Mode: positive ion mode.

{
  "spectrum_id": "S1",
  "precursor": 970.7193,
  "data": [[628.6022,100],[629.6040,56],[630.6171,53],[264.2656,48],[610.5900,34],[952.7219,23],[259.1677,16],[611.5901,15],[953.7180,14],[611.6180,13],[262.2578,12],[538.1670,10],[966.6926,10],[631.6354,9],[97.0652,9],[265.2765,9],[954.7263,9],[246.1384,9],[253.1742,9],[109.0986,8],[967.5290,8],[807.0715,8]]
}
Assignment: Probably Hex2Cer 42:3;O2, C54H99NO13, as [M+H]+. Estimated probability 0.80. Observed at 9.7 min.
Annotated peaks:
m/z 953.7180 C54H99NO12+•
m/z 631.6354 C43H83O2+
m/z 630.6171 C42H80NO2+
m/z 629.6040 C39H81O5+
m/z 628.6022 C42H78NO2+
m/z 610.5900 C42H76NO+
m/z 259.1677 C17H23O2+
m/z 97.0652 C6H9O+

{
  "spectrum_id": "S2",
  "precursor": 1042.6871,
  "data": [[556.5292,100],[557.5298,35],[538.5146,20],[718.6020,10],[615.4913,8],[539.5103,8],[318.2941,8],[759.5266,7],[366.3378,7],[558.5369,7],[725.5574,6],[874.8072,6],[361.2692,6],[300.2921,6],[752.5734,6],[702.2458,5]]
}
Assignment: Best ion formula, uncertain: C52H100NO19+. Some main peaks are unassigned, so the spectrum may be mixed. Observed at 9.8 min.

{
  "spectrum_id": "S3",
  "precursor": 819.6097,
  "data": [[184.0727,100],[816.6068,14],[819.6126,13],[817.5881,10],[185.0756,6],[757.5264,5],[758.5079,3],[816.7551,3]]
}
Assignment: A weak lead: PC O-40:7, C48H84NO7P, [M+H]+. What was isolated is the M+1 isotope of that ion. Estimated probability 0.54. Observed at 10.4 min.

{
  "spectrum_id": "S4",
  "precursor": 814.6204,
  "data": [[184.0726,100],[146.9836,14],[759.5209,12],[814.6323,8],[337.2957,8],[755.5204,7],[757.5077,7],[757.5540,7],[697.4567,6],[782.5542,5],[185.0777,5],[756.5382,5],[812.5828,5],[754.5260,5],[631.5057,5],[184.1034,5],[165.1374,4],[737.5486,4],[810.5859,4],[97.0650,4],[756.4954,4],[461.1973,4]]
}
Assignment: Best ion formula, uncertain: C46H87NO8P+. What was isolated is the M+2 isotope of that ion. Estimated probability 0.59. Observed at 12.3 min.

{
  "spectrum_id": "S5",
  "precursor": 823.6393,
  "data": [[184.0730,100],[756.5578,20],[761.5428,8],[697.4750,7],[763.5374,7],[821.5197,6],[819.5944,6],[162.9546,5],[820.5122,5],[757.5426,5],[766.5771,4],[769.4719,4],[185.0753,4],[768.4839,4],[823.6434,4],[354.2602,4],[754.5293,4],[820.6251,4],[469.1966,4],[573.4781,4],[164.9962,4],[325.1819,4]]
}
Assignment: Probably PC O-40:5, C48H88NO7P, as [M+H]+. What was isolated is the M+1 isotope of that ion. Estimated probability 0.72. Observed at 13.1 min.

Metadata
Organism or sample type: Homo sapiens
Acquired on: maXis
Study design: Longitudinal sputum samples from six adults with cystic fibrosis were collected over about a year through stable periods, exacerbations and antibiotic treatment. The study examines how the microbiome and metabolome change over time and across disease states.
Material: sputum
Clinical group: cystic fibrosis
Extract: ethyl acetate and methanol
Method: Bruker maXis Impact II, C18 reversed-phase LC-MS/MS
Study: Longitudinal CF Sputum Samples
MassIVE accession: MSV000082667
